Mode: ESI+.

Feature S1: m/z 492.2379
91.0547 = 11 C7H7+
105.0703 = 47 C8H9+
107.0496 = 55 C7H7O+
121.0650 = 25 C8H9O+
131.0490 = 7 C9H7O+
131.0856 = 9 C10H11+
133.0648 = 81 C9H9O+
145.0647 = 56 C10H9O+
147.0804 = 18 C10H11O+
159.0805 = 26 C11H11O+
163.0753 = 100 C10H11O2+
171.0804 = 11 C12H11O+
177.0910 = 9 C11H13O2+
189.0911 = 21 C12H13O2+
207.1011 = 6
265.1213 = 7
What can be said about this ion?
Likely formula C29H30O6 ([M+NH4]+, ion C29H34NO6+). Likely class: Benzene and substituted derivatives. (p = 0.99). RT 1830 s.
Possible structures for C29H30O6 [M+NH4]+ (probability): c1ccc(OCC2CO2)c(Cc2cccc(Cc3ccccc3OCC3CO3)c2OCC2CO2)c1, p=9%; CC(c1ccc(OCC2CO2)cc1)(c1ccc(OCC2CO2)cc1)c1ccc(OCC2CO2)cc1, p=6%; c1cc(OCC2CO2)ccc1Cc1ccc(Cc2ccc(OCC3CO3)cc2)c(OCC2CO2)c1, p=4%; not listed, p=81%

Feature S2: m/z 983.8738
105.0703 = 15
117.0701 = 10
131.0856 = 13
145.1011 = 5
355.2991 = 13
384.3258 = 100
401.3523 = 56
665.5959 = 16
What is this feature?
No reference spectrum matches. Formula: undetermined. Low-mass fragments fit 131.0856 C10H11+, 117.0701 C9H9+, 105.0703 C8H9+. RT 1831 s.

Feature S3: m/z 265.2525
81.0706 = 59 C6H9+
83.0862 = 63 C6H11+
93.0704 = 26 C7H9+
95.0861 = 72 C7H11+
97.1017 = 61 C7H13+
107.0859 = 27 C8H11+
109.1015 = 50 C8H13+
111.1172 = 32 C8H15+
121.1014 = 47 C9H13+
123.1171 = 23 C9H15+
135.1169 = 58 C10H15+
149.1325 = 41 C11H17+
163.1480 = 26 C12H19+
177.0909 = 19
177.1638 = 16 C13H21+ (loss of C5H12O)
191.1793 = 14 C14H23+ (loss of C4H10O)
247.2419 = 86
265.2524 = 100 C18H33O+ precursor
What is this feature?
The ion is C18H33O+. Likely class: Fatty Acyls. (p = 1.00). RT 1831 s.

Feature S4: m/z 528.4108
83.0859 = 8 C6H11+
85.1019 = 38 C6H13+
87.0447 = 7 C4H7O2+
89.0603 = 100 C4H9O2+
133.0860 = 63 C6H13O3+
141.1635 = 6 C10H21+
177.1123 = 15 C8H17O4+
Annotation?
Tentatively CCCCCCCCCCOCCOCCOCCOCCOCCOCCOCCOCCO or a related isomer (C26H54O9, [M+NH4]+). Likely class: Organooxygen compounds. (p = 0.52). RT 1833 s.
Possible structures for C26H54O9 [M+NH4]+ (probability): CCCCCCCCCCOCCOCCOCCOCCOCCOCCOCCOCCO, p=47%; CC(C)CCCCCCCOCCOCCOCCOCCOCCOCCOCCOCCO, p=8%; CCCCCC(CCC)COCCOCCOCCOCCOCCOCCOCCOCCO, p=4%; not listed, p=41%

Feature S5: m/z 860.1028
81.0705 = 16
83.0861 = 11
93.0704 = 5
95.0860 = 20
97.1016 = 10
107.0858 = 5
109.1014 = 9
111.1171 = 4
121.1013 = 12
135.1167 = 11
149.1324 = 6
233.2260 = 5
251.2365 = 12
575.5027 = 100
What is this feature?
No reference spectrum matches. Formula: undetermined. Low-mass fragments fit 121.1013 C9H13+, 109.1014 C8H13+, 97.1016 C7H13+, 95.0860 C7H11+, 93.0704 C7H9+, 83.0861 C6H11+, 81.0705 C6H9+. RT 1835 s.

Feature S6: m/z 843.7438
81.0705 = 62 C6H9+
83.0862 = 49 C6H11+
92.1111 = 12
93.0709 = 14 C7H9+
95.0860 = 71 C7H11+
97.1016 = 47 C7H13+
107.0858 = 19 C8H11+
109.1016 = 38 C8H13+
111.1170 = 16 C8H15+
121.1015 = 39 C9H13+
123.1171 = 17 C9H15+
135.1168 = 38 C10H15+
149.1321 = 27 C11H17+
233.2264 = 9 C17H29+
251.2363 = 23
325.2734 = 20
575.5021 = 100
843.7362 = 19
Best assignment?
The ion is C54H99O6+. (p = 0.90). RT 1835 s.

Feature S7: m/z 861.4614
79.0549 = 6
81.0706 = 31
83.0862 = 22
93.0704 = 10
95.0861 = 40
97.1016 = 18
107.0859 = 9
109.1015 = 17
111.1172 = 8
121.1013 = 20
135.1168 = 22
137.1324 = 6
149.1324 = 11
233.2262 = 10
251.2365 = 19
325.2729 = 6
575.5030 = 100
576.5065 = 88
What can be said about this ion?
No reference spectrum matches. Formula: undetermined. Low-mass fragments fit 137.1324 C10H17+, 135.1168 C10H15+, 121.1013 C9H13+, 111.1172 C8H15+, 109.1015 C8H13+, 107.0859 C8H11+, 97.1016 C7H13+, 95.0861 C7H11+, 93.0704 C7H9+, 83.0862 C6H11+, 81.0706 C6H9+, 79.0549 C6H7+. RT 1835 s.

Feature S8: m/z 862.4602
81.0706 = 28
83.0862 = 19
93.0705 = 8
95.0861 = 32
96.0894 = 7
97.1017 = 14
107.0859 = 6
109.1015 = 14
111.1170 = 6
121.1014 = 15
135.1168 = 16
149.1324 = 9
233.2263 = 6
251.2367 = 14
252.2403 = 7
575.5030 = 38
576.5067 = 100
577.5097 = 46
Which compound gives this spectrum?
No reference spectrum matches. Formula: undetermined. Low-mass fragments fit 135.1168 C10H15+, 121.1014 C9H13+, 111.1170 C8H15+, 109.1015 C8H13+, 107.0859 C8H11+, 97.1017 C7H13+, 95.0861 C7H11+, 93.0705 C7H9+, 83.0862 C6H11+, 81.0706 C6H9+. RT 1837 s.

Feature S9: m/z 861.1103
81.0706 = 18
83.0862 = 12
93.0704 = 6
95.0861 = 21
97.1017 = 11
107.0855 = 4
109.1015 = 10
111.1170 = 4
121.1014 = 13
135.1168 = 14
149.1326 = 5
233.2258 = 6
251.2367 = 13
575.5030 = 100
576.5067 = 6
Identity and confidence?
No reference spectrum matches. Formula: undetermined. Low-mass fragments fit 149.1326 C11H17+, 135.1168 C10H15+, 121.1014 C9H13+, 109.1015 C8H13+, 97.1017 C7H13+, 95.0861 C7H11+, 93.0704 C7H9+, 83.0862 C6H11+, 81.0706 C6H9+. RT 1837 s.

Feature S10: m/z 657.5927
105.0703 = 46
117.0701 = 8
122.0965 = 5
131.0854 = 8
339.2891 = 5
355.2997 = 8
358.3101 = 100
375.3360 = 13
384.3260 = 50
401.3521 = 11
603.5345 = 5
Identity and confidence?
Best ion formula, uncertain: C42H77N2O3+. RT 1837 s.

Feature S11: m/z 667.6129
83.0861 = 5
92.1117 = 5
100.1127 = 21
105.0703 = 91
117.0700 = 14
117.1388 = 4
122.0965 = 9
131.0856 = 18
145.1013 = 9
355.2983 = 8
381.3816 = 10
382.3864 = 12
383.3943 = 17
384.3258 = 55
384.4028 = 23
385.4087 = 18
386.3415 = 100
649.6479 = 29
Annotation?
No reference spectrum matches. Formula: undetermined. Low-mass fragments fit 145.1013 C11H13+, 131.0856 C10H11+, 122.0965 C8H12N+, 117.0700 C9H9+, 105.0703 C8H9+, 100.1127 C6H14N+. RT 1837 s.

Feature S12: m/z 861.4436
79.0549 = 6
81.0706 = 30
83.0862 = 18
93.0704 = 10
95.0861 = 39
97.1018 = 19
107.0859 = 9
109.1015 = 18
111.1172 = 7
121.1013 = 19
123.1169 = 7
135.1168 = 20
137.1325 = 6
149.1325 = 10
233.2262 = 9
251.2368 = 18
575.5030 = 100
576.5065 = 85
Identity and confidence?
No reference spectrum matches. Formula: undetermined. Low-mass fragments fit 137.1325 C10H17+, 135.1168 C10H15+, 123.1169 C9H15+, 121.1013 C9H13+, 111.1172 C8H15+, 109.1015 C8H13+, 107.0859 C8H11+, 97.1018 C7H13+, 95.0861 C7H11+, 93.0704 C7H9+, 83.0862 C6H11+, 81.0706 C6H9+, 79.0549 C6H7+. RT 1838 s.

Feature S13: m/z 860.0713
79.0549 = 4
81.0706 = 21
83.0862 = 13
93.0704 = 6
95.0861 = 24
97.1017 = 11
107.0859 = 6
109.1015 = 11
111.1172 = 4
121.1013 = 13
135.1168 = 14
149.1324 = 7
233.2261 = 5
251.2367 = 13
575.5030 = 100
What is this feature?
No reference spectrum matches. Formula: undetermined. Low-mass fragments fit 135.1168 C10H15+, 121.1013 C9H13+, 109.1015 C8H13+, 107.0859 C8H11+, 97.1017 C7H13+, 95.0861 C7H11+, 93.0704 C7H9+, 83.0862 C6H11+, 81.0706 C6H9+. RT 1838 s.

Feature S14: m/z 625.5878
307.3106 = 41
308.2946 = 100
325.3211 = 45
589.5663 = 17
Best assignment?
The ion is C38H77N2O4+. RT 1840 s.

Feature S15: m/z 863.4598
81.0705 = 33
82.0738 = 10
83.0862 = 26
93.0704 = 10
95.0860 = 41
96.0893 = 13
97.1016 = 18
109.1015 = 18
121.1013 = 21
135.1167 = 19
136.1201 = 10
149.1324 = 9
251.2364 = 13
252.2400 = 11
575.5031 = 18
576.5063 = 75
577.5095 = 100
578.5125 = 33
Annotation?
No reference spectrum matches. Formula: undetermined. Low-mass fragments fit 121.1013 C9H13+, 109.1015 C8H13+, 97.1016 C7H13+, 95.0860 C7H11+, 93.0704 C7H9+, 83.0862 C6H11+, 81.0705 C6H9+. RT 1841 s.

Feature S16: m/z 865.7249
81.0706 = 7 C6H9+
83.0862 = 3 C6H11+
95.0861 = 8 C7H11+
97.1016 = 4 C7H13+
109.1016 = 4 C8H13+
121.1012 = 5 C9H13+
135.1166 = 4 C10H15+
149.1321 = 2 C11H17+
251.2370 = 3 C17H31O+
575.5029 = 28 C35H68NaO4+
597.4846 = 35
860.7712 = 16
861.7712 = 8
862.7744 = 3
865.7244 = 100 C54H98NaO6+ precursor
Annotation?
Best ion formula, uncertain: C54H98NaO6+. Likely class: Glycerolipids. (p = 0.83). RT 1841 s.

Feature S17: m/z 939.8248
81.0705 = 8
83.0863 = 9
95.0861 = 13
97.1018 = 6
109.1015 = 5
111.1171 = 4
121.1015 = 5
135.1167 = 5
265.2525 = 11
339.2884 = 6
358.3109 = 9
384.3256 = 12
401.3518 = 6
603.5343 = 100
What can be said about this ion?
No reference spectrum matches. Formula: undetermined. Low-mass fragments fit 109.1015 C8H13+, 97.1018 C7H13+, 95.0861 C7H11+, 83.0863 C6H11+, 81.0705 C6H9+. RT 1842 s.

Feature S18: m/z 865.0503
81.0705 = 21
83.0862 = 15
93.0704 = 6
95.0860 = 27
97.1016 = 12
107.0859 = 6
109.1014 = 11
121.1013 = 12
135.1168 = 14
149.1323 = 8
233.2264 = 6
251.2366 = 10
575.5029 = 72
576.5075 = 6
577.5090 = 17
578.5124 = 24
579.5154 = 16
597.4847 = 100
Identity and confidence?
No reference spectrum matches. Formula: undetermined. Low-mass fragments fit 121.1013 C9H13+, 109.1014 C8H13+, 107.0859 C8H11+, 97.1016 C7H13+, 95.0860 C7H11+, 93.0704 C7H9+, 83.0862 C6H11+, 81.0705 C6H9+. RT 1842 s.

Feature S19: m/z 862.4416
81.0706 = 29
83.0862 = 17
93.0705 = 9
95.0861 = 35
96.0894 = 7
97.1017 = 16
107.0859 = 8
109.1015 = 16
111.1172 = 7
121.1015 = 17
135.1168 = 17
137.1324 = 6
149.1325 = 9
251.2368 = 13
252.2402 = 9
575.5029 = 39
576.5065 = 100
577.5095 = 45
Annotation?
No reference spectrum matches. Formula: undetermined. Low-mass fragments fit 137.1324 C10H17+, 135.1168 C10H15+, 121.1015 C9H13+, 111.1172 C8H15+, 109.1015 C8H13+, 107.0859 C8H11+, 97.1017 C7H13+, 95.0861 C7H11+, 93.0705 C7H9+, 83.0862 C6H11+, 81.0706 C6H9+. RT 1843 s.

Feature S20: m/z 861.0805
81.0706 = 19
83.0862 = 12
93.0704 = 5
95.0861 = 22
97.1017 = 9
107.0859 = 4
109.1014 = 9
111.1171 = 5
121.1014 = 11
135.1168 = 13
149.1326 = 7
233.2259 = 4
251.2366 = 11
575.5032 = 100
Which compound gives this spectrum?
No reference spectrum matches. Formula: undetermined. Low-mass fragments fit 149.1326 C11H17+, 135.1168 C10H15+, 121.1014 C9H13+, 109.1014 C8H13+, 97.1017 C7H13+, 95.0861 C7H11+, 93.0704 C7H9+, 83.0862 C6H11+, 81.0706 C6H9+. RT 1843 s.

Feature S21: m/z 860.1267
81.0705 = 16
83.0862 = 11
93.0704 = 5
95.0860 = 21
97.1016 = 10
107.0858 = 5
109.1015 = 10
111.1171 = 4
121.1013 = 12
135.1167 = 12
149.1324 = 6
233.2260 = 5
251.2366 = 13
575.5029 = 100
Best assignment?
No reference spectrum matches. Formula: undetermined. Low-mass fragments fit 121.1013 C9H13+, 109.1015 C8H13+, 97.1016 C7H13+, 95.0860 C7H11+, 83.0862 C6H11+, 81.0705 C6H9+. RT 1843 s.

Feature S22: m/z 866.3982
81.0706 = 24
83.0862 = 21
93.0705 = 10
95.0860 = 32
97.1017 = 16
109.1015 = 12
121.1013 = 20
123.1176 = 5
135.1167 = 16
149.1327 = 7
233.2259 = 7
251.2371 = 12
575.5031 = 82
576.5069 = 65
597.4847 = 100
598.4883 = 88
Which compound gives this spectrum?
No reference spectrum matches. Formula: undetermined. Low-mass fragments fit 149.1327 C11H17+, 123.1176 C9H15+, 121.1013 C9H13+, 109.1015 C8H13+, 97.1017 C7H13+, 95.0860 C7H11+, 93.0705 C7H9+, 83.0862 C6H11+, 81.0706 C6H9+. RT 1844 s.

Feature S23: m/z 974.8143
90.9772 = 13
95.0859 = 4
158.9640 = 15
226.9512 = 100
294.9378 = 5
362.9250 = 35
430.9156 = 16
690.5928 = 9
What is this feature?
Reads as salt cluster ion (C14H10O24F6Na13+). (p = 0.88). RT 1844 s.

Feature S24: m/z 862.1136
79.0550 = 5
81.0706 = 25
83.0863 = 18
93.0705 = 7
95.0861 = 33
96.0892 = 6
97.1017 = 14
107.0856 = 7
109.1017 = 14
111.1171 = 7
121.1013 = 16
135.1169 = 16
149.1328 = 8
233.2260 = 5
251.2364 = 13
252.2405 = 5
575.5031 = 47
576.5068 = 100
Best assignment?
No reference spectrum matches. Formula: undetermined. Low-mass fragments fit 149.1328 C11H17+, 135.1169 C10H15+, 121.1013 C9H13+, 111.1171 C8H15+, 109.1017 C8H13+, 107.0856 C8H11+, 97.1017 C7H13+, 95.0861 C7H11+, 93.0705 C7H9+, 83.0863 C6H11+, 81.0706 C6H9+. RT 1845 s.

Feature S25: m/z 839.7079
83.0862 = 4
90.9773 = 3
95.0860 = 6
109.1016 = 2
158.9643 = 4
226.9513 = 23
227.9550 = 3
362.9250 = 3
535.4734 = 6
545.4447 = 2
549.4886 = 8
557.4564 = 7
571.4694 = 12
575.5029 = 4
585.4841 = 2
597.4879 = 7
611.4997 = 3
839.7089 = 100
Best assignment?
Best ion formula, uncertain: C52H96NaO6+. This ion alone may not settle the call. RT 1847 s.

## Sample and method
Organism: Homo sapiens
Mass spectrometer: Exactive (Thermo Scientific)
Study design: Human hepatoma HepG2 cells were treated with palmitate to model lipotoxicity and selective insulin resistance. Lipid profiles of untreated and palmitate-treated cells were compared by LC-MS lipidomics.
Strain: HepG2
Treatment: untreated control
Extract: chloroform/methanol
Material: hepatoma cells
Study: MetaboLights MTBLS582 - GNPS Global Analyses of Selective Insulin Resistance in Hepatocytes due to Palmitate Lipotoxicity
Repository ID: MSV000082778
